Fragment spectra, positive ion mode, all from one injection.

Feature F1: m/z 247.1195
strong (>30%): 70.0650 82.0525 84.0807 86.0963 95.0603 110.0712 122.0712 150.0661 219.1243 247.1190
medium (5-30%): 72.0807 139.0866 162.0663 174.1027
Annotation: Ion C12H15N4O2+, likely [M+H]+ of C12H14N4O2; structure open. (p = 0.83). tR 1.3 min.
Peak formulas, by exact mass: 247.1190: precursor; 219.1243: C11H15N4O+ (loss of CO); 174.1027: C10H12N3+ (loss of C2H3NO2); 162.0663: C8H8N3O+ (loss of C4H7NO); 150.0661: C7H8N3O+ (loss of C5H7NO); 139.0866: C7H11N2O+; 122.0712: C6H8N3+; 110.0712: C5H8N3+; 95.0603: C5H7N2+; 84.0807: C5H10N+; 72.0807: C4H10N+; 70.0650: C4H8N+

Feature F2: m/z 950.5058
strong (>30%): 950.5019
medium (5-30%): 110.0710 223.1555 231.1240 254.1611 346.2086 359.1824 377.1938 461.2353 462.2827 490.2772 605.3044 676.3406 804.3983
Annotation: Low-mass fragments fit 110.0710 C5H8N3+. Often a marker: 110.0710 (histidine immonium); isomers are possible. tR 1.1 min.

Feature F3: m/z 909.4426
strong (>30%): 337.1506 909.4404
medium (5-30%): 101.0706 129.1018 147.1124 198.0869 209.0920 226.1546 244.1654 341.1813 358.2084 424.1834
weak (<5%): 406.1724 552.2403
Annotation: Low-mass fragments fit 147.1124 C6H15N2O2+, 101.0706 C4H9N2O+. tR 1.3 min.

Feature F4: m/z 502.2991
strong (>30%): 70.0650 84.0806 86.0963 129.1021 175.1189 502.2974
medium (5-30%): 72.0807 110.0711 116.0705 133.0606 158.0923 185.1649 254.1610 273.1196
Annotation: Ion C21H40N7O7+, likely [M+H]+ of C21H39N7O7; structure open. (p = 0.72). tR 1.1 min.
Peak formulas, by exact mass: 502.2974: precursor; 273.1196: C10H17N4O5+; 254.1610: C11H20N5O2+; 185.1649: C10H21N2O+; 175.1189: C6H15N4O2+; 158.0923: C6H12N3O2+; 133.0606: C4H9N2O3+; 129.1021: C6H13N2O+; 116.0705: C5H10NO2+; 110.0711: C5H8N3+; 86.0963: C5H12N+; 84.0806: C5H10N+; 72.0807: C4H10N+; 70.0650: C4H8N+

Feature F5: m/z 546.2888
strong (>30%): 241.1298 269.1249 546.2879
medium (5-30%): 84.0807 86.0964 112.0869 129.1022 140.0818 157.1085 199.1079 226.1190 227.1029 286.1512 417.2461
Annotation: Ion C22H40N7O9+, likely [M+H]+ of C22H39N7O9; structure open. (p = 0.88). tR 1.4 min.
Peak formulas, by exact mass: 546.2879: precursor; 417.2461: C17H33N6O6+; 286.1512: C11H20N5O4+; 269.1249: C11H17N4O4+; 241.1298: C10H17N4O3+; 227.1029: C10H15N2O4+; 226.1190: C10H16N3O3+; 199.1079: C9H15N2O3+; 157.1085: C6H13N4O+; 140.0818: C6H10N3O+; 129.1022: C6H13N2O+; 112.0869: C5H10N3+; 86.0964: C5H12N+; 84.0807: C5H10N+

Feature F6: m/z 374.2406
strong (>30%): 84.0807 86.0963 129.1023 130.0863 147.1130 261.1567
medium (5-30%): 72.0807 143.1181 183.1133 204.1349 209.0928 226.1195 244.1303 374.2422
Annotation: Tentatively asparagylleucyllysine, CC(C)CC(NC(=O)C(N)CC(N)=O)C(=O)NC(CCCCN)C(=O)O or a related isomer (C16H31N5O5, [M+H]+). (p = 0.51). tR 1.0 min.
Candidates for C16H31N5O5 [M+H]+, with the chance of each: asparagylleucyllysine, CC(C)CC(NC(=O)C(N)CC(N)=O)C(=O)NC(CCCCN)C(=O)O: 0.21; asparagylisoleucyllysine, CCC(C)C(NC(=O)C(N)CC(N)=O)C(=O)NC(CCCCN)C(=O)O: 0.07; not listed: 0.72
Peak formulas, by exact mass: 374.2422: precursor; 204.1349: C8H18N3O3+; 183.1133: C9H15N2O2+; 147.1130: C6H15N2O2+; 143.1181: C7H15N2O+; 130.0863: C6H12NO2+; 129.1023: C6H13N2O+; 86.0963: C5H12N+; 84.0807: C5H10N+; 72.0807: C4H10N+

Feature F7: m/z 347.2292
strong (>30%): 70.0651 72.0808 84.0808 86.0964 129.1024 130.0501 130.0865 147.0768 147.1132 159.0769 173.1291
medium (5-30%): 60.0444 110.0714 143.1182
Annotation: Ranked ion formulas (unconfirmed): C15H31N4O5+ (94% of fragment height). The first would be C15H30N4O5 as [M+H]+. If C15H31N4O5+: assigned ions: 173.1291 C8H17N2O2+, 159.0769 C6H11N2O3+, 147.1132 C6H15N2O2+, 147.0768 C5H11N2O3+, 143.1182 C7H15N2O+, 130.0865 C6H12NO2+, 130.0501 C5H8NO3+, 129.1024 C6H13N2O+, 110.0714 C5H8N3+, 86.0964 C5H12N+, 84.0808 C5H10N+, 72.0808 C4H10N+, 70.0651 C4H8N+, 60.0444 C2H6NO+. tR 1.1 min.

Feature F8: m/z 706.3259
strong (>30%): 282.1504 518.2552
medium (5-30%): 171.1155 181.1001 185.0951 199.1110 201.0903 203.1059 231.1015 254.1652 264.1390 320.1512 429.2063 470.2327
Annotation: Unknown. tR 1.3 min.

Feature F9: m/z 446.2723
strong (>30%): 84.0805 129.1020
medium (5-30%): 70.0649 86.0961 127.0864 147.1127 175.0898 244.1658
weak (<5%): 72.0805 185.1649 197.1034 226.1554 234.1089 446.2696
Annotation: Ion C18H36N7O6+, likely [M+H]+ of C18H35N7O6; structure open. (p = 0.84). tR 1.3 min.
Peak formulas, by exact mass: 446.2696: precursor; 244.1658: C11H22N3O3+; 226.1554: C11H20N3O2+; 197.1034: C8H13N4O2+; 147.1127: C6H15N2O2+; 129.1020: C6H13N2O+; 127.0864: C6H11N2O+; 86.0961: C5H12N+; 84.0805: C5H10N+; 72.0805: C4H10N+; 70.0649: C4H8N+

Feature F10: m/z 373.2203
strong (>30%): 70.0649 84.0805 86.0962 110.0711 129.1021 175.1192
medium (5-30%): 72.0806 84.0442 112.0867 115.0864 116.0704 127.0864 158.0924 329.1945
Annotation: Low-mass fragments fit 158.0924 C6H12N3O2+, 129.1021 C6H13N2O+, 127.0864 C6H11N2O+, 116.0704 C5H10NO2+, 115.0864 C5H11N2O+, 112.0867 C5H10N3+, 110.0711 C5H8N3+, 86.0962 C5H12N+, 84.0805 C5H10N+, 84.0442 C4H6NO+, 72.0806 C4H10N+, 70.0649 C4H8N+. Often a marker: 110.0711 (histidine immonium), 86.0962 (leucine or isoleucine immonium), 84.0805 (lysine or pipecolate immonium); isomers are possible. Ranked ion formulas (unconfirmed): C15H29N6O5+ (100% of fragment height). tR 1.0 min.

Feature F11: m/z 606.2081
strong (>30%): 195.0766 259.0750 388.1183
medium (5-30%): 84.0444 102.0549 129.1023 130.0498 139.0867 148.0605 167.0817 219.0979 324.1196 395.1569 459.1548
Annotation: Ion C23H36N5O12S+, likely [M+H]+ of C23H35N5O12S; structure open. (p = 0.89). tR 1.3 min.
Candidates for C23H35N5O12S [M+H]+, with the chance of each: CC(NC(=O)C(CCC(=O)O)NC(=O)C(CCS(C)=O)NC(=O)C1CCC(=O)N1)C(=O)NC(CCC(=O)O)C(=O)O (in silico): 0.21; not listed: 0.79
Peak formulas, by exact mass: 395.1569: C17H23N4O7+; 324.1196: C14H18N3O6+; 219.0979: C8H15N2O5+; 195.0766: C9H11N2O3+; 167.0817: C8H11N2O2+; 148.0605: C5H10NO4+; 139.0867: C7H11N2O+; 130.0498: C5H8NO3+; 129.1023: C6H13N2O+; 102.0549: C4H8NO2+; 84.0444: C4H6NO+

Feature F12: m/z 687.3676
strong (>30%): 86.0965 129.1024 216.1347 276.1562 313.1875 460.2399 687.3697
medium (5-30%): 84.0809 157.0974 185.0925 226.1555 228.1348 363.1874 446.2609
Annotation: Ion formula probably C29H51N8O11+. (p = 0.54). tR 1.2 min.
Peak formulas, by exact mass: 687.3697: precursor; 460.2399: C19H34N5O8+; 228.1348: C10H18N3O3+; 226.1555: C11H20N3O2+; 216.1347: C9H18N3O3+; 185.0925: C8H13N2O3+; 157.0974: C7H13N2O2+; 129.1024: C6H13N2O+; 86.0965: C5H12N+; 84.0809: C5H10N+

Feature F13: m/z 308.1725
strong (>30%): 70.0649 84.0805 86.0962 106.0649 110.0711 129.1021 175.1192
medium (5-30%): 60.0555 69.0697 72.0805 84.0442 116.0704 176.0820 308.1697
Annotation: Ranked ion formulas (unconfirmed): C14H22N5O3+ (100% of fragment height). The first would be C14H21N5O3 as [M+H]+. If C14H22N5O3+: peaks explained: 176.0820 C9H10N3O+, 175.1192 C6H15N4O2+, 129.1021 C6H13N2O+, 116.0704 C5H10NO2+, 110.0711 C5H8N3+, 106.0649 C7H8N+, 86.0962 C5H12N+, 84.0805 C5H10N+, 84.0442 C4H6NO+, 72.0805 C4H10N+, 70.0649 C4H8N+, 69.0697 C5H9+. tR 1.0 min.

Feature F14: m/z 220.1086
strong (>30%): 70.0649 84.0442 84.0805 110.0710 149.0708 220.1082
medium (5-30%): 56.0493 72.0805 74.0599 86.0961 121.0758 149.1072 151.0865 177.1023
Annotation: Ion formula probably C11H14N3O2+. (p = 0.82). tR 1.2 min.
Peak formulas, by exact mass: 220.1082: precursor; 177.1023: C10H13N2O+ (loss of HNCO); 151.0865: C8H11N2O+ (loss of C3H3NO); 149.1072: C9H13N2+ (loss of C2HNO2); 149.0708: C8H9N2O+ (loss of C3H5NO); 121.0758: C7H9N2+ (loss of C4H5NO2); 110.0710: C5H8N3+; 84.0805: C5H10N+; 84.0442: C4H6NO+; 74.0599: C3H8NO+; 72.0805: C4H10N+; 70.0649: C4H8N+; 56.0493: C3H6N+

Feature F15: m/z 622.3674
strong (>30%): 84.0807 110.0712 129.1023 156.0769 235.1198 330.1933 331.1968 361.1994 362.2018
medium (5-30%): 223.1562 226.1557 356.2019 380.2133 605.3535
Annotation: Low-mass fragments fit 156.0769 C6H10N3O2+, 129.1023 C6H13N2O+, 110.0712 C5H8N3+, 84.0807 C5H10N+. Often a marker: 110.0712 (histidine immonium), 84.0807 (lysine or pipecolate immonium); isomers are possible. tR 1.1 min.

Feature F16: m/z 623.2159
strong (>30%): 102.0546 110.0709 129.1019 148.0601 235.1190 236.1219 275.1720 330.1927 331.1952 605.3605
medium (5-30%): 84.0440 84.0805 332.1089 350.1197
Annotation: Low-mass fragments fit 110.0709 C5H8N3+, 102.0546 C4H8NO2+, 84.0805 C5H10N+, 84.0440 C4H6NO+. Often a marker: 110.0709 (histidine immonium), 84.0805 (lysine or pipecolate immonium), 84.0440 (glutamate or glutamine fragment); isomers are possible. tR 1.0 min.

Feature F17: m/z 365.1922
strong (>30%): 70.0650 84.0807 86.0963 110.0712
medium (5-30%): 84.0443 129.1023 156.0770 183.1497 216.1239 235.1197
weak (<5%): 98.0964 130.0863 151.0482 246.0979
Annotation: Low-mass fragments fit 156.0770 C6H10N3O2+, 129.1023 C6H13N2O+, 110.0712 C5H8N3+, 86.0963 C5H12N+, 84.0807 C5H10N+, 84.0443 C4H6NO+, 70.0650 C4H8N+. Often a marker: 110.0712 (histidine immonium), 86.0963 (leucine or isoleucine immonium), 84.0807 (lysine or pipecolate immonium); isomers are possible. Ranked ion formulas (unconfirmed): C15H29N2O8+ (84% of fragment height). tR 1.0 min.

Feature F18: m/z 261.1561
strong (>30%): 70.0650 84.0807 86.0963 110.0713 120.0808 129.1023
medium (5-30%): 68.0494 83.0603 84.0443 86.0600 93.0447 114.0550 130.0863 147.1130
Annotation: Ion C10H21N4O4+, likely [M+H]+ of C10H20N4O4; structure open. Class: Carboxylic acids and derivatives. (p = 0.78). tR 1.1 min.
Peak formulas, by exact mass: 147.1130: C6H15N2O2+; 130.0863: C6H12NO2+; 129.1023: C6H13N2O+; 120.0808: C8H10N+; 114.0550: C5H8NO2+; 110.0713: C5H8N3+; 93.0447: C5H5N2+; 86.0963: C5H12N+; 86.0600: C4H8NO+; 84.0807: C5H10N+; 84.0443: C4H6NO+; 83.0603: C4H7N2+; 70.0650: C4H8N+; 68.0494: C4H6N+

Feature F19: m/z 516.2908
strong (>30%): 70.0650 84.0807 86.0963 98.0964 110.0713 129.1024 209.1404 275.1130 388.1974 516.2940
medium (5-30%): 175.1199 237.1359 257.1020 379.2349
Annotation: Low-mass fragments fit 129.1024 C6H13N2O+, 110.0713 C5H8N3+, 98.0964 C6H12N+, 86.0963 C5H12N+, 84.0807 C5H10N+, 70.0650 C4H8N+. Often a marker: 110.0713 (histidine immonium), 86.0963 (leucine or isoleucine immonium), 84.0807 (lysine or pipecolate immonium); isomers are possible. tR 1.0 min.

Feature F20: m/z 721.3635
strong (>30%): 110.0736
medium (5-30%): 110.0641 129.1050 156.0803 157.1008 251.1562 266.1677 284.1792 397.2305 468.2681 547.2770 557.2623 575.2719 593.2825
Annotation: Low-mass fragments fit 157.1008 C12H13+, 156.0803 C11H10N+. tR 1.3 min.

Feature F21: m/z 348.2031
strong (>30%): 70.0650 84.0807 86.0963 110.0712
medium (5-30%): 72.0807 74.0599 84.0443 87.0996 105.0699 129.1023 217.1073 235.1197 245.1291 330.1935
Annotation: Ranked ion formulas (unconfirmed): C17H26N5O3+ (90% of fragment height). The first would be C17H25N5O3 as [M+H]+. If C17H26N5O3+: fragment formulas: 330.1935 C17H24N5O2+, 245.1291 C14H17N2O2+, 235.1197 C11H15N4O2+, 129.1023 C6H13N2O+, 110.0712 C5H8N3+, 105.0699 C8H9+, 86.0963 C5H12N+, 84.0807 C5H10N+, 84.0443 C4H6NO+, 74.0599 C3H8NO+, 72.0807 C4H10N+, 70.0650 C4H8N+. tR 1.3 min.

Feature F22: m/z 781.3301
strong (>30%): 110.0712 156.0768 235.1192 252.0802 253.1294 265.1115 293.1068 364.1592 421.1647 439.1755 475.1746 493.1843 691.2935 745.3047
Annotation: Low-mass fragments fit 156.0768 C6H10N3O2+, 110.0712 C5H8N3+. Often a marker: 110.0712 (histidine immonium); isomers are possible. tR 1.3 min.

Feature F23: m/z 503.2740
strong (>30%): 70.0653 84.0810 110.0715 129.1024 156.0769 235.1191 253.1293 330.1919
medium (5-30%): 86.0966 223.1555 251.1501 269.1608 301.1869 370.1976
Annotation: Low-mass fragments fit 156.0769 C6H10N3O2+, 129.1024 C6H13N2O+, 110.0715 C5H8N3+, 86.0966 C5H12N+, 84.0810 C5H10N+, 70.0653 C4H8N+. Often a marker: 110.0715 (histidine immonium), 86.0966 (leucine or isoleucine immonium), 84.0810 (lysine or pipecolate immonium); isomers are possible. Ranked ion formulas (unconfirmed): C22H39N4O9+ (100% of fragment height). tR 1.1 min.

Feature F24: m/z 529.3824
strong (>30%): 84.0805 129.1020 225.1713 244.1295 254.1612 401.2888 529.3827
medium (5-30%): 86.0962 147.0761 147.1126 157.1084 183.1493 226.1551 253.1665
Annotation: Ion formula probably C24H49N8O5+. (p = 0.52). tR 1.2 min.
Peak formulas, by exact mass: 529.3827: precursor; 254.1612: C11H20N5O2+; 253.1665: C12H21N4O2+; 226.1551: C11H20N3O2+; 225.1713: C11H21N4O+; 183.1493: C10H19N2O+; 157.1084: C6H13N4O+; 147.1126: C6H15N2O2+; 147.0761: C5H11N2O3+; 129.1020: C6H13N2O+; 86.0962: C5H12N+; 84.0805: C5H10N+

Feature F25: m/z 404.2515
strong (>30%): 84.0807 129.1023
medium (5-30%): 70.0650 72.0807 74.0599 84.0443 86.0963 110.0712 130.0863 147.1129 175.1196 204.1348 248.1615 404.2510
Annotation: Tentatively lysylglutamyllysine, NCCCCC(N)C(=O)NC(CCC(=O)O)C(=O)NC(CCCCN)C(=O)O or a related isomer (C17H33N5O6, [M+H]+). (p = 0.61). tR 1.1 min.
Candidates for C17H33N5O6 [M+H]+, with the chance of each: lysylglutamyllysine, NCCCCC(N)C(=O)NC(CCC(=O)O)C(=O)NC(CCCCN)C(=O)O: 0.61; glutamyllysyllysine, NCCCCC(NC(=O)C(CCCCN)NC(=O)C(N)CCC(=O)O)C(=O)O: 0.04; not listed: 0.35
Peak formulas, by exact mass: 404.2510: precursor; 204.1348: C8H18N3O3+; 175.1196: C6H15N4O2+; 147.1129: C6H15N2O2+; 130.0863: C6H12NO2+; 129.1023: C6H13N2O+; 110.0712: C5H8N3+; 86.0963: C5H12N+; 84.0807: C5H10N+; 84.0443: C4H6NO+; 74.0599: C3H8NO+; 72.0807: C4H10N+; 70.0650: C4H8N+

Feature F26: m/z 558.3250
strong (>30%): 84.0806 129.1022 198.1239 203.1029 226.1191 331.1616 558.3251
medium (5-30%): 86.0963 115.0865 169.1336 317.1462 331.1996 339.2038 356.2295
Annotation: Ion formula probably C24H44N7O8+. (p = 0.59). tR 1.1 min.
Peak formulas, by exact mass: 558.3251: precursor; 356.2295: C16H30N5O4+; 331.1616: C13H23N4O6+; 317.1462: C12H21N4O6+; 226.1191: C10H16N3O3+; 203.1029: C8H15N2O4+; 198.1239: C9H16N3O2+; 169.1336: C9H17N2O+; 129.1022: C6H13N2O+; 115.0865: C5H11N2O+; 86.0963: C5H12N+; 84.0806: C5H10N+

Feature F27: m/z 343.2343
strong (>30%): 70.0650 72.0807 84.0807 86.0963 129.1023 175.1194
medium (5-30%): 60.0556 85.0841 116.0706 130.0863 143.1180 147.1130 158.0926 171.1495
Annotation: Ion C16H31N4O4+, likely [M+H]+ of C16H30N4O4; structure open. (p = 0.82). tR 1.1 min.
Peak formulas, by exact mass: 175.1194: C6H15N4O2+; 171.1495: C9H19N2O+; 158.0926: C6H12N3O2+; 147.1130: C6H15N2O2+; 143.1180: C7H15N2O+; 130.0863: C6H12NO2+; 129.1023: C6H13N2O+; 116.0706: C5H10NO2+; 86.0963: C5H12N+; 84.0807: C5H10N+; 72.0807: C4H10N+; 70.0650: C4H8N+

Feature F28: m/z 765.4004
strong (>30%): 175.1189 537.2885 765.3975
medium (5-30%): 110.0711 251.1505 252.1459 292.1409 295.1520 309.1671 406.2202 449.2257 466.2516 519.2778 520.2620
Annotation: Low-mass fragments fit 110.0711 C5H8N3+. Often a marker: 110.0711 (histidine immonium); isomers are possible. tR 1.4 min.

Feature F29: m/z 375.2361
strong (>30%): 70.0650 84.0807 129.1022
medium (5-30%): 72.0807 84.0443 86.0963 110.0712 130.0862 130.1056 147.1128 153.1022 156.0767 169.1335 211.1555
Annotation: Ion C15H31N6O5+, likely [M+H]+ of C15H30N6O5; structure open. (p = 0.83). tR 1.0 min.
Peak formulas, by exact mass: 211.1555: C10H19N4O+; 169.1335: C9H17N2O+; 156.0767: C6H10N3O2+; 153.1022: C8H13N2O+; 147.1128: C6H15N2O2+; 130.0862: C6H12NO2+; 129.1022: C6H13N2O+; 110.0712: C5H8N3+; 86.0963: C5H12N+; 84.0807: C5H10N+; 84.0443: C4H6NO+; 72.0807: C4H10N+; 70.0650: C4H8N+

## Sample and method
Organism or sample type: Escherichia coli
Instrument: Orbitrap ID-X
Study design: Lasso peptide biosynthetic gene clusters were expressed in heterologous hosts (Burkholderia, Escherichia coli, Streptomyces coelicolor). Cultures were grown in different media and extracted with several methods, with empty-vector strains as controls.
This injection: extract: XAD resin; method: Orbitrap ID-X LC-MS/MS; medium: LB
Project: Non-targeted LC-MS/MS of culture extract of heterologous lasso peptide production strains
Tags: Lasso Peptides, Heterologous Production, Natural Products
